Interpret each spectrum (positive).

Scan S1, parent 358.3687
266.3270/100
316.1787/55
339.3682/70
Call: The ion is C22H48NO2+. tR 1716 s.

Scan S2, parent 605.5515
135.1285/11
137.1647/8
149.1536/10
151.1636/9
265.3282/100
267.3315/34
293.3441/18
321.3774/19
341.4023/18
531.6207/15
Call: The ion is C39H73O4+. This scan alone may not settle the call. Much of the strong signal is not assigned to this ion. tR 1723 s.

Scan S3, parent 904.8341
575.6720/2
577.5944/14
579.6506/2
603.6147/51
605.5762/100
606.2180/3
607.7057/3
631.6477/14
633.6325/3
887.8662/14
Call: The ion is C57H110NO6+. Likely class: Glycerolipids. This scan alone may not settle the call. tR 1725 s.
Peak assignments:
- 577.5944 = C39H77O2+

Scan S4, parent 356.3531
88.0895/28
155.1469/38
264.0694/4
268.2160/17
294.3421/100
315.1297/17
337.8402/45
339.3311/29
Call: The ion is C22H46NO2+. Much of the strong signal is not assigned to this ion. tR 1716 s.

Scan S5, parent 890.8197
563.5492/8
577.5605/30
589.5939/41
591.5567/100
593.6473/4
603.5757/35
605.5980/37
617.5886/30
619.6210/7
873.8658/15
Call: Best ion formula, uncertain: C56H108NO6+. tR 1712 s.

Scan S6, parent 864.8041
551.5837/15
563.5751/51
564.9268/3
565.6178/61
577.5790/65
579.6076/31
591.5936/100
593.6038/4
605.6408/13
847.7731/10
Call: The ion is C54H106NO6+. tR 1712 s.

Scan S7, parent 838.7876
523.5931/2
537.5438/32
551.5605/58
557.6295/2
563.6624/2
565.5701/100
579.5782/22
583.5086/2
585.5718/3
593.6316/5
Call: Best ion formula, uncertain: C52H104NO6+. This scan alone may not settle the call. tR 1714 s.

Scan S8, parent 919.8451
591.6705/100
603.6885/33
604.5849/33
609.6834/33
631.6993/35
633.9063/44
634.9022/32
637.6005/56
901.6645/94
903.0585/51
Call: Best ion formula, uncertain: C57H111N2O6+. Another ion of the same compound would help confirm this. tR 1720 s.

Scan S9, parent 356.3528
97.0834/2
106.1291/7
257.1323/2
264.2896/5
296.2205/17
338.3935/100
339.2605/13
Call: The ion is C22H46NO2+. Much of the strong signal is not assigned to this ion. tR 1725 s.

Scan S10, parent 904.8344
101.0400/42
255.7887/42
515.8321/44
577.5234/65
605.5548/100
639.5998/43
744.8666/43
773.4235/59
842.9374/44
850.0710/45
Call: The ion is C57H110NO6+. tR 1717 s.

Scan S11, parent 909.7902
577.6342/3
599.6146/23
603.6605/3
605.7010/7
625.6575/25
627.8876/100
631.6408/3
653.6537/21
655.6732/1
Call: The ion is C57H106NaO6+. This scan alone may not settle the call. tR 1718 s.

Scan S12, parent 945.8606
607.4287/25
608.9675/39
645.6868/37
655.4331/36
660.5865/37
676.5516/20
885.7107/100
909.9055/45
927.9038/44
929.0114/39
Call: Best ion formula, uncertain: C59H113N2O6+. Another ion of the same compound would help confirm this. Much of the strong signal is not assigned to this ion. tR 1719 s.

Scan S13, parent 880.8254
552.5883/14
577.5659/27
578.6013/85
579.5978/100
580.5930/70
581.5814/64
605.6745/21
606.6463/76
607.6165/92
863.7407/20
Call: Best ion formula, uncertain: C55H108NO6+. What was isolated is the M+2 isotope of that ion. tR 1720 s.

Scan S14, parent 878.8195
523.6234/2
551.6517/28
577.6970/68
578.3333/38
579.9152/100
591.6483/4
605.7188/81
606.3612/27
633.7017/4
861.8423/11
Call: Best ion formula, uncertain: C55H108NO6+. tR 1718 s.

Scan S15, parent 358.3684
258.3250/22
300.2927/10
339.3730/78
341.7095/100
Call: The ion is C22H48NO2+. Much of the strong signal is not assigned to this ion. tR 1725 s.

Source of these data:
Organism or sample type: Homo sapiens
Instrument: LTQ Orbitrap Velos
Strain: HEK293T
Material: cells
Treatment: viral protein NSP1 plasmid
Time: 48 h
Title: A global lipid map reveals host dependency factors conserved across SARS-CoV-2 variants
